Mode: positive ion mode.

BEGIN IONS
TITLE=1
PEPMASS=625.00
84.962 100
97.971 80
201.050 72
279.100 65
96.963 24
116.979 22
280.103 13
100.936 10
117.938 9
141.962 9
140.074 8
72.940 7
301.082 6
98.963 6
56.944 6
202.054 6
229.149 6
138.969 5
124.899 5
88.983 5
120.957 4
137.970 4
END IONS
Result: Reads as inorganic or metal-containing ion. RT = 0.3 min

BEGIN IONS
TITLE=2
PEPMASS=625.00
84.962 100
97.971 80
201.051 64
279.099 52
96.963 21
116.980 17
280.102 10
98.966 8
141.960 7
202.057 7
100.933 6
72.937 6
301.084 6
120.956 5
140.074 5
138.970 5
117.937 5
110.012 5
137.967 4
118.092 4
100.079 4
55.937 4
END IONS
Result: Reads as inorganic or metal-containing ion. RT = 0.3 min

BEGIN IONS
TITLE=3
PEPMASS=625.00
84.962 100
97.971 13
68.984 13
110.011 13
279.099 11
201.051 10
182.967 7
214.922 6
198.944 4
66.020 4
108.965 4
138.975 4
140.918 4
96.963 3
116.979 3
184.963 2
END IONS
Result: Reads as inorganic or metal-containing ion. RT = 0.3 min

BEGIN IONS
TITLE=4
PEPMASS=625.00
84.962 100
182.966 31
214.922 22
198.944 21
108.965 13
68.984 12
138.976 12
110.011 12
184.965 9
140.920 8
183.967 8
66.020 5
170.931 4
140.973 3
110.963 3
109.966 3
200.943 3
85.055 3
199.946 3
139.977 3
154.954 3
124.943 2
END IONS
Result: Reads as inorganic or metal-containing ion. RT = 0.3 min

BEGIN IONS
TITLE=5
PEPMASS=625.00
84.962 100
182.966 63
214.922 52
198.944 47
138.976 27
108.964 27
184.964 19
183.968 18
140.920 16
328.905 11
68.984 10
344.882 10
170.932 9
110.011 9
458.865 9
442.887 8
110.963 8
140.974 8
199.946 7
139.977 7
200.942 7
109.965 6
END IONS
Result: Reads as inorganic or metal-containing ion. RT = 0.3 min

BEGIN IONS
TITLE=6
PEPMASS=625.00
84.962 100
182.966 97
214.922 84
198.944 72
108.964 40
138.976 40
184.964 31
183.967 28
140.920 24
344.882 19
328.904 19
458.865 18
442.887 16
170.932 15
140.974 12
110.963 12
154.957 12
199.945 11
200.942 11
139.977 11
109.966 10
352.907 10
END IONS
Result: Reads as inorganic or metal-containing ion. RT = 0.3 min

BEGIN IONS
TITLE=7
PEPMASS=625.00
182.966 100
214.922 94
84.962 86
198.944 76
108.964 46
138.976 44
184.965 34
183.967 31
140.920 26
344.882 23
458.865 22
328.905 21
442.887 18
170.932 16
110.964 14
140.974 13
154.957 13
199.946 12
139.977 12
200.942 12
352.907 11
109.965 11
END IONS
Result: Reads as inorganic or metal-containing ion. RT = 0.4 min

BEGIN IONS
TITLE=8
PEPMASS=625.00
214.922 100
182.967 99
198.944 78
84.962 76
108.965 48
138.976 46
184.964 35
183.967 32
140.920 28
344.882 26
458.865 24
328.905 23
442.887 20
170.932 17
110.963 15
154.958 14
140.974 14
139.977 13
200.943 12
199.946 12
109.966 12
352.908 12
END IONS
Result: Reads as inorganic or metal-containing ion. RT = 0.4 min

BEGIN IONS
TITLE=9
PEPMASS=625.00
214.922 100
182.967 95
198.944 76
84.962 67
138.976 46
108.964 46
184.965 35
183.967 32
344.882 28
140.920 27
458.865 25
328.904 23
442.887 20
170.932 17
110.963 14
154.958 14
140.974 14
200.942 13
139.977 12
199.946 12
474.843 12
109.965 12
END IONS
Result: Reads as inorganic or metal-containing ion. RT = 0.4 min

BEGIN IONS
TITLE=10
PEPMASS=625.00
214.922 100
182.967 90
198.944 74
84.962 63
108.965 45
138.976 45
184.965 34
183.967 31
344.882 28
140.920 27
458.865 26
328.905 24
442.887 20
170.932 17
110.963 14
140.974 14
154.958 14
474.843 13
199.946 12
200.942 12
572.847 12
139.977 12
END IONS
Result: Reads as inorganic or metal-containing ion. RT = 0.4 min

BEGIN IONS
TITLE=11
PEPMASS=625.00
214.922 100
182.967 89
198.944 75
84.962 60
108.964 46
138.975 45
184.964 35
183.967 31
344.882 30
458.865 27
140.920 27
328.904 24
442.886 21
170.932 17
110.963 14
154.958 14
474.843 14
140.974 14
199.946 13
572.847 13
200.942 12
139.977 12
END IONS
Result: Reads as inorganic or metal-containing ion. RT = 0.4 min

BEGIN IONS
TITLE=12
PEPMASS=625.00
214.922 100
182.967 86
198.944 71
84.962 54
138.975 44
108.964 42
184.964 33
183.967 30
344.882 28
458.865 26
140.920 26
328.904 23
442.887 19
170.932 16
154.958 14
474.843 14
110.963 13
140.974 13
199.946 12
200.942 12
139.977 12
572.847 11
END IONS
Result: Reads as inorganic or metal-containing ion. RT = 0.4 min

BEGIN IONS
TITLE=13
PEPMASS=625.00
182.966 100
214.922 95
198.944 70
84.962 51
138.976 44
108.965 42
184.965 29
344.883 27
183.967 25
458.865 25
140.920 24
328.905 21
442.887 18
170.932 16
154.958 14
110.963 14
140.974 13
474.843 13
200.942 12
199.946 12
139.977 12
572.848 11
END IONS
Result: Reads as inorganic or metal-containing ion. RT = 0.4 min

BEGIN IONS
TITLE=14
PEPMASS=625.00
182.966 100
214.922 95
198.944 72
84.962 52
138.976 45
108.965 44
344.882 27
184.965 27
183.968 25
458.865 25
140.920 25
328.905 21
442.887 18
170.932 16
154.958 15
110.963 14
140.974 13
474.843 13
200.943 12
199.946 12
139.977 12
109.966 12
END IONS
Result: Reads as inorganic or metal-containing ion. RT = 0.4 min

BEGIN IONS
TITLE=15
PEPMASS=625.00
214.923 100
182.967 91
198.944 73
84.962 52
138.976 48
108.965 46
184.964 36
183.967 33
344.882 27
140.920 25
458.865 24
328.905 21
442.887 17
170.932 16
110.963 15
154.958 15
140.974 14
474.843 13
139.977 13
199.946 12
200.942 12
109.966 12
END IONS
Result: Reads as inorganic or metal-containing ion. RT = 0.4 min

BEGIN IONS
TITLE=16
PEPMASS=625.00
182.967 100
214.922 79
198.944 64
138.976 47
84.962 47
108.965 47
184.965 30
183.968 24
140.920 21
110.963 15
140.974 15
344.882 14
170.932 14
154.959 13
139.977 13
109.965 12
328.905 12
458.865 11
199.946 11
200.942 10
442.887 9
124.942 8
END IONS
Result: Reads as inorganic or metal-containing ion. RT = 0.4 min

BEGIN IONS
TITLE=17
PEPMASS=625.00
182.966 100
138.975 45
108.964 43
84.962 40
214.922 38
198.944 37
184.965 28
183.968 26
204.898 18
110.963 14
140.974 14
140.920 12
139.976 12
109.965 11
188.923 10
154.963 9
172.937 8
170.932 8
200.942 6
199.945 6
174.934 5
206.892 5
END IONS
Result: Reads as inorganic or metal-containing ion. RT = 0.4 min

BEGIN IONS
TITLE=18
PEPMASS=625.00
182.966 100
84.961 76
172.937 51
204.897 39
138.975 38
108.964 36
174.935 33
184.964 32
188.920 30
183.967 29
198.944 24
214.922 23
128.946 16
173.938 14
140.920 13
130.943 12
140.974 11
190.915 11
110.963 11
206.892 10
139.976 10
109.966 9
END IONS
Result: Reads as inorganic or metal-containing ion. A better scan would help confirm this. RT = 0.4 min

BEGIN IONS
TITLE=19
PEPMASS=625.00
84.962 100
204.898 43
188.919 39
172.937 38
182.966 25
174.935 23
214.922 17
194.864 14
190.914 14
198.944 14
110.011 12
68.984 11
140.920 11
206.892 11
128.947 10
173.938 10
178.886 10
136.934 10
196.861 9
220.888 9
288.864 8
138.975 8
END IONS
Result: Reads as inorganic or metal-containing ion. RT = 0.4 min

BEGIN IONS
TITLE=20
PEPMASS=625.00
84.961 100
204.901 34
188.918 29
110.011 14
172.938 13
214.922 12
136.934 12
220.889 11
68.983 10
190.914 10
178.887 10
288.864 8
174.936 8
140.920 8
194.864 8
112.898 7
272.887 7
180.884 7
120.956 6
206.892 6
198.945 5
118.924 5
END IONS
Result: Reads as inorganic or metal-containing ion. RT = 0.4 min

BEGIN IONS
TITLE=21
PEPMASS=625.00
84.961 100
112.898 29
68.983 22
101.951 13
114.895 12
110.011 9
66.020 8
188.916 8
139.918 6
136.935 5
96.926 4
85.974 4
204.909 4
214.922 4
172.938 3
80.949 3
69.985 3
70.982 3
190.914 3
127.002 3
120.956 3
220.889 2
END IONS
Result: Reads as inorganic or metal-containing ion. RT = 0.4 min

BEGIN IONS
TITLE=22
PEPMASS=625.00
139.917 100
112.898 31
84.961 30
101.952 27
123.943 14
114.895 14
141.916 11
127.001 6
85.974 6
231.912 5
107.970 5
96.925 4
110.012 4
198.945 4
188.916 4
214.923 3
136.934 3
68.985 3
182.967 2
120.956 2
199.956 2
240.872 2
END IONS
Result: Reads as inorganic or metal-containing ion. RT = 0.4 min

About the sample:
Source given for the study: cover crops
Preparation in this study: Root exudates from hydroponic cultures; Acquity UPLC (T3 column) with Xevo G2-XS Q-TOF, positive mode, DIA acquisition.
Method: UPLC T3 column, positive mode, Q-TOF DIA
Setting: hydroponic
Material: root exudate
Title: CoverCrop RootExudates LCMS/MS DIA
